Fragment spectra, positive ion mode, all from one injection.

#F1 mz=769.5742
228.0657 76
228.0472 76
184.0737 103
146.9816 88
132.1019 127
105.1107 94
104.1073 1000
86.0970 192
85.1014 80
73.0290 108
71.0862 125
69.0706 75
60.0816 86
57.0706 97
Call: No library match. Formula: undetermined. Low-mass fragments fit 104.1073 C5H14NO+, 86.0970 C5H12N+, 85.1014 C6H13+, 73.0290 C3H5O2+, 71.0862 C5H11+, 69.0706 C5H9+. RT = 20.8 min

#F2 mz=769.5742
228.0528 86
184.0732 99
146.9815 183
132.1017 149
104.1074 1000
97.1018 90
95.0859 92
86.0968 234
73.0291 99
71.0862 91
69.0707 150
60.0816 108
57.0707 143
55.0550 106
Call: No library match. Formula: undetermined. Low-mass fragments fit 104.1074 C5H14NO+, 97.1018 C7H13+, 95.0859 C7H11+, 86.0968 C5H12N+, 73.0291 C3H5O2+, 71.0862 C5H11+. RT = 20.7 min

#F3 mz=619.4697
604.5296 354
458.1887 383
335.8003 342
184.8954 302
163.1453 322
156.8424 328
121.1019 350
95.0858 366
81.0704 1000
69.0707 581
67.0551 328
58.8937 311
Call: A weak lead: PA O-31:1, C34H67O7P, [M+H]+. This scan alone may not settle the call. Estimated probability 0.69. RT = 20.9 min.
Peak assignments: 121.1019 C9H13+; 95.0858 C7H11+; 81.0704 C6H9+; 69.0707 C5H9+; 67.0551 C5H7+

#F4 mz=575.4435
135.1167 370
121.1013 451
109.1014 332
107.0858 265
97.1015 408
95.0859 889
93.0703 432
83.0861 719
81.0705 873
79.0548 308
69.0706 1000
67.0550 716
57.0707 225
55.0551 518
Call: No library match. Candidate ion formulas, none certain: C32H64O6P+, score 0.45. Low-mass fragments fit 121.1013 C9H13+, 109.1014 C8H13+, 107.0858 C8H11+, 97.1015 C7H13+, 95.0859 C7H11+, 93.0703 C7H9+, 83.0861 C6H11+, 81.0705 C6H9+, 79.0548 C6H7+, 69.0706 C5H9+, 67.0550 C5H7+. RT = 20.8 min

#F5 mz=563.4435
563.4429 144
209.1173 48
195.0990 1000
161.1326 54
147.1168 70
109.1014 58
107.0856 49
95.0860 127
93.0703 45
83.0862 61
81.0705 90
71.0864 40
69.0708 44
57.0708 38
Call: Tentative composition C36H60NaO3+. Class: Steroids and steroid derivatives. Estimated probability 0.61. RT = 20.9 min.
Peak assignments: 563.4429 precursor; 209.1173 C12H17O3+; 195.0990 C9H16NaO3+; 161.1326 C12H17+; 147.1168 C11H15+; 109.1014 C8H13+; 107.0856 C8H11+; 95.0860 C7H11+; 93.0703 C7H9+; 83.0862 C6H11+; 81.0705 C6H9+; 71.0864 C5H11+; 69.0708 C5H9+
Chance of each structure for C36H60O3 [M+Na]+: CC(C)CCCC(C)C1CCC2C3CC=C4CC(OC(=O)CCCCCCCC=O)CCC4(C)C3CCC12C: 34%; CC(=O)CCCCCCC(=O)OC1CCC2(C)C(=CCC3C2CCC2(C)C(C(C)CCCC(C)C)CCC32)C1: 7%; other: 59%

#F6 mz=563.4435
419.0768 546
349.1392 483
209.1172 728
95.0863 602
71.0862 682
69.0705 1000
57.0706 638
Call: Likely formula C36H60O3 ([M+Na]+, ion C36H60NaO3+). Class: Steroids and steroid derivatives. This scan alone may not settle the call. Estimated probability 0.74. RT = 20.6 min.
Peak assignments: 209.1172 C12H17O3+; 95.0863 C7H11+; 71.0862 C5H11+; 69.0705 C5H9+; 57.0706 C4H9+
Chance of each structure for C36H60O3 [M+Na]+: CC(=O)CCCCCCC(=O)OC1CCC2(C)C(=CCC3C2CCC2(C)C(C(C)CCCC(C)C)CCC32)C1: 12%; CC(C)CCCC(C)C1CCC2C3CC=C4CC(OC(=O)CCCCCCCC=O)CCC4(C)C3CCC12C: 11%; other: 77%

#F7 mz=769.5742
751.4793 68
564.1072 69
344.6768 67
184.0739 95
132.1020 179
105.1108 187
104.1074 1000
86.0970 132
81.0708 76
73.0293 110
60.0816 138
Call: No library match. Formula: undetermined. Low-mass fragments fit 104.1074 C5H14NO+, 86.0970 C5H12N+. RT = 21.0 min

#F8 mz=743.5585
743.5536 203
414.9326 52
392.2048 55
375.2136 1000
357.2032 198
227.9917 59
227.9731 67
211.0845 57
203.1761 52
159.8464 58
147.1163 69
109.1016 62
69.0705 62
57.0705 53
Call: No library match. Formula: undetermined. Low-mass fragments fit 109.1016 C8H13+, 69.0705 C5H9+, 57.0705 C4H9+. RT = 21.0 min

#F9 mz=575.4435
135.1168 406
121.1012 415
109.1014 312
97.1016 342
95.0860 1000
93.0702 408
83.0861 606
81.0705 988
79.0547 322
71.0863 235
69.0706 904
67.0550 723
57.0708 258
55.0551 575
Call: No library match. Candidate ion formulas, none certain: C32H64O6P+, score 0.61. If right, neutral C32H63O6P, [M+H]+. Assuming C32H64O6P+: fragment formulas: 135.1168 C10H15+, 121.1012 C9H13+, 109.1014 C8H13+, 97.1016 C7H13+, 95.0860 C7H11+, 93.0702 C7H9+, 83.0861 C6H11+, 81.0705 C6H9+, 79.0547 C6H7+, 71.0863 C5H11+, 69.0706 C5H9+, 67.0550 C5H7+, 57.0708 C4H9+, 55.0551 C4H7+. RT = 20.8 min

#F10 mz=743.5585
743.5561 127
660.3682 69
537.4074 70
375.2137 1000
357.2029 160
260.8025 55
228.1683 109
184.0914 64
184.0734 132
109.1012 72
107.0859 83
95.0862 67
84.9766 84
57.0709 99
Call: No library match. Formula: undetermined. Low-mass fragments fit 109.1012 C8H13+, 107.0859 C8H11+, 95.0862 C7H11+. RT = 20.5 min

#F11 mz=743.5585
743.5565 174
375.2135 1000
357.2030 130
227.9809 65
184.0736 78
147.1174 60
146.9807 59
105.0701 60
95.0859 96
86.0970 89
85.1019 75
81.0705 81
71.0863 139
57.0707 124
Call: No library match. Formula: undetermined. Low-mass fragments fit 147.1174 C11H15+, 105.0701 C8H9+, 95.0859 C7H11+, 86.0970 C5H12N+, 85.1019 C6H13+, 81.0705 C6H9+, 71.0863 C5H11+. RT = 20.7 min

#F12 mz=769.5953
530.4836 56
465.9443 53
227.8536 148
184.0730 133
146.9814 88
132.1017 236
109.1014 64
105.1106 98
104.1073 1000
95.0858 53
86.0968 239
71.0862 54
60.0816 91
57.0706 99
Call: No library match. Formula: undetermined. Low-mass fragments fit 109.1014 C8H13+, 104.1073 C5H14NO+, 95.0858 C7H11+, 86.0968 C5H12N+, 71.0862 C5H11+, 57.0706 C4H9+. RT = 20.8 min

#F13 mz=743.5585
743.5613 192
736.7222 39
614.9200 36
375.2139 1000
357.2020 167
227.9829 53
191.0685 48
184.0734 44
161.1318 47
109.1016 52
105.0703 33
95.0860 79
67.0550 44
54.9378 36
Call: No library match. Formula: undetermined. Low-mass fragments fit 109.1016 C8H13+, 95.0860 C7H11+. RT = 21.0 min

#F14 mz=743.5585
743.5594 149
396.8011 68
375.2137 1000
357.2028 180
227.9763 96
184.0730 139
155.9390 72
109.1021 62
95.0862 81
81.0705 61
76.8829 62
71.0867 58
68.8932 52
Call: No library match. Formula: undetermined. Low-mass fragments fit 109.1021 C8H13+, 95.0862 C7H11+, 81.0705 C6H9+. RT = 20.5 min

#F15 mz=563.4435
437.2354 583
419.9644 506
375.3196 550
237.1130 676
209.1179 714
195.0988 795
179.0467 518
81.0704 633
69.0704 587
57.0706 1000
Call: Likely formula C36H60O3 ([M+Na]+, ion C36H60NaO3+). Class: Steroids and steroid derivatives. This scan alone may not settle the call. Estimated probability 0.74. RT = 20.8 min.
Peak assignments: 209.1179 C12H17O3+; 179.0467 C11H8NaO+; 81.0704 C6H9+; 69.0704 C5H9+; 57.0706 C4H9+
Chance of each structure for C36H60O3 [M+Na]+: CC(=O)CCCCCCC(=O)OC1CCC2(C)C(=CCC3C2CCC2(C)C(C(C)CCCC(C)C)CCC32)C1: 12%; CC(C)CCCC(C)C1CCC2C3CC=C4CC(OC(=O)CCCCCCCC=O)CCC4(C)C3CCC12C: 11%; other: 77%

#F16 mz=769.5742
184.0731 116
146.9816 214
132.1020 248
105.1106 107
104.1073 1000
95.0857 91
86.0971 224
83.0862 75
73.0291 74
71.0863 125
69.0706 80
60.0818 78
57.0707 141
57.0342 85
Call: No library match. Formula: undetermined. Low-mass fragments fit 132.1020 C6H14NO2+, 104.1073 C5H14NO+, 95.0857 C7H11+, 86.0971 C5H12N+, 83.0862 C6H11+, 73.0291 C3H5O2+, 57.0342 C3H5O+. RT = 20.7 min

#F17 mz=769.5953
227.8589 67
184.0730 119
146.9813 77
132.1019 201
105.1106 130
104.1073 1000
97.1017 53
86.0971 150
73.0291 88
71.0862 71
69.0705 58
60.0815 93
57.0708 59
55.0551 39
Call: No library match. Formula: undetermined. Low-mass fragments fit 104.1073 C5H14NO+, 97.1017 C7H13+, 86.0971 C5H12N+, 73.0291 C3H5O2+, 71.0862 C5H11+, 69.0705 C5H9+. RT = 20.5 min

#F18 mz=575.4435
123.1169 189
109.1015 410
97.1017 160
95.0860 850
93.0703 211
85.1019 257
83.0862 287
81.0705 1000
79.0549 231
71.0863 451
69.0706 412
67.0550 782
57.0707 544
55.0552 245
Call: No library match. Formula: undetermined. Low-mass fragments fit 123.1169 C9H15+, 109.1015 C8H13+, 97.1017 C7H13+, 95.0860 C7H11+, 93.0703 C7H9+, 85.1019 C6H13+, 83.0862 C6H11+, 81.0705 C6H9+, 79.0549 C6H7+, 71.0863 C5H11+, 69.0706 C5H9+. RT = 21.1 min

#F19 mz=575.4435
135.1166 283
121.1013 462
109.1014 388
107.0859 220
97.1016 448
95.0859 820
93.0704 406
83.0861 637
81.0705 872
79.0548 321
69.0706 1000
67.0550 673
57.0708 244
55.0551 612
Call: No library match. Candidate ion formulas, none certain: C32H64O6P+, score 0.43. Low-mass fragments fit 121.1013 C9H13+, 109.1014 C8H13+, 107.0859 C8H11+, 97.1016 C7H13+, 95.0859 C7H11+, 93.0704 C7H9+, 83.0861 C6H11+, 81.0705 C6H9+, 79.0548 C6H7+, 69.0706 C5H9+, 67.0550 C5H7+. RT = 20.7 min

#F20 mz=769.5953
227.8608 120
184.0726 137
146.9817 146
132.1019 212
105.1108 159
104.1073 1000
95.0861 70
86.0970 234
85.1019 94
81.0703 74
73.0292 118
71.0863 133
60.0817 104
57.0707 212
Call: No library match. Formula: undetermined. Low-mass fragments fit 104.1073 C5H14NO+, 95.0861 C7H11+, 86.0970 C5H12N+, 85.1019 C6H13+, 81.0703 C6H9+. RT = 20.8 min

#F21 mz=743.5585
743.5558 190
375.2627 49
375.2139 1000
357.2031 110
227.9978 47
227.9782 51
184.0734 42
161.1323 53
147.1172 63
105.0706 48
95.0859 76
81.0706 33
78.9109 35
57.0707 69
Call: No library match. Formula: undetermined. Low-mass fragments fit 147.1172 C11H15+, 95.0859 C7H11+. RT = 20.8 min

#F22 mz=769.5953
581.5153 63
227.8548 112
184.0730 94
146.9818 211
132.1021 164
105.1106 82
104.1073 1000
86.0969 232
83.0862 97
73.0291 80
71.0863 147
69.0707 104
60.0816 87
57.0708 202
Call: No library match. Formula: undetermined. Low-mass fragments fit 132.1021 C6H14NO2+, 104.1073 C5H14NO+, 86.0969 C5H12N+, 83.0862 C6H11+, 73.0291 C3H5O2+, 71.0863 C5H11+. RT = 20.7 min

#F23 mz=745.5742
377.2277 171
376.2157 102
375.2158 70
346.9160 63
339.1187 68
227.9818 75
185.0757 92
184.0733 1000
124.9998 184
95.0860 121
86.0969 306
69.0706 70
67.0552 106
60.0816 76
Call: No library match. Formula: undetermined. Low-mass fragments fit 95.0860 C7H11+, 86.0969 C5H12N+, 69.0706 C5H9+. RT = 20.9 min

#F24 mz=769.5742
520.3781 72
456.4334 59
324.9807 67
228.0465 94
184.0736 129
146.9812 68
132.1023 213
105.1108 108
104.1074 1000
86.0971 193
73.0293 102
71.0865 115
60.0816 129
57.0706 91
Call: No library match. Formula: undetermined. Low-mass fragments fit 132.1023 C6H14NO2+, 104.1074 C5H14NO+, 86.0971 C5H12N+, 57.0706 C4H9+. RT = 20.9 min

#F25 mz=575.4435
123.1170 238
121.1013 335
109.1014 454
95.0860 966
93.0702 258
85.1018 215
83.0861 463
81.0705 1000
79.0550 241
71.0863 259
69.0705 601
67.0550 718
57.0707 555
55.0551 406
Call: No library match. Formula: undetermined. Low-mass fragments fit 123.1170 C9H15+, 121.1013 C9H13+, 109.1014 C8H13+, 95.0860 C7H11+, 93.0702 C7H9+, 85.1018 C6H13+, 83.0861 C6H11+, 81.0705 C6H9+, 79.0550 C6H7+, 69.0705 C5H9+. RT = 20.9 min

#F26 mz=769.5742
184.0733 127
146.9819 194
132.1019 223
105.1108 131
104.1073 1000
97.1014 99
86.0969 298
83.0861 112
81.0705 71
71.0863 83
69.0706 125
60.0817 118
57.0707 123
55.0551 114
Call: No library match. Formula: undetermined. Low-mass fragments fit 104.1073 C5H14NO+, 97.1014 C7H13+, 86.0969 C5H12N+, 83.0861 C6H11+, 81.0705 C6H9+, 71.0863 C5H11+, 69.0706 C5H9+. RT = 20.6 min

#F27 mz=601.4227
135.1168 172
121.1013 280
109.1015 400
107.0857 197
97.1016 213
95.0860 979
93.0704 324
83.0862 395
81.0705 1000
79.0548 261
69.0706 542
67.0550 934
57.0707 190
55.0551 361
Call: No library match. Formula: undetermined. Low-mass fragments fit 121.1013 C9H13+, 109.1015 C8H13+, 107.0857 C8H11+, 97.1016 C7H13+, 95.0860 C7H11+, 93.0704 C7H9+, 83.0862 C6H11+, 81.0705 C6H9+, 79.0548 C6H7+, 69.0706 C5H9+. RT = 21.0 min

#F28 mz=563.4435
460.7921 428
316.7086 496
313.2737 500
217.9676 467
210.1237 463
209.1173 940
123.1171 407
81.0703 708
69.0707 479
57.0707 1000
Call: Likely formula C36H60O3 ([M+Na]+, ion C36H60NaO3+). Class: Steroids and steroid derivatives. This scan alone may not settle the call. Estimated probability 0.74. RT = 20.7 min.
Peak assignments: 209.1173 C12H17O3+; 123.1171 C9H15+; 81.0703 C6H9+; 69.0707 C5H9+; 57.0707 C4H9+
Chance of each structure for C36H60O3 [M+Na]+: CC(=O)CCCCCCC(=O)OC1CCC2(C)C(=CCC3C2CCC2(C)C(C(C)CCCC(C)C)CCC32)C1: 12%; CC(C)CCCC(C)C1CCC2C3CC=C4CC(OC(=O)CCCCCCCC=O)CCC4(C)C3CCC12C: 11%; other: 77%

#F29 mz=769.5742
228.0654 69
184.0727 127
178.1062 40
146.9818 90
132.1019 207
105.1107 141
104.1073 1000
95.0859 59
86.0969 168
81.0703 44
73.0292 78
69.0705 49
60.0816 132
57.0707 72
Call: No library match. Formula: undetermined. Low-mass fragments fit 104.1073 C5H14NO+, 95.0859 C7H11+, 86.0969 C5H12N+, 73.0292 C3H5O2+. RT = 20.5 min

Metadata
Organism: Homo sapiens
Mass spectrometer: Q Exactive Plus
Extract: MTBE/methanol
Material: blood plasma
Data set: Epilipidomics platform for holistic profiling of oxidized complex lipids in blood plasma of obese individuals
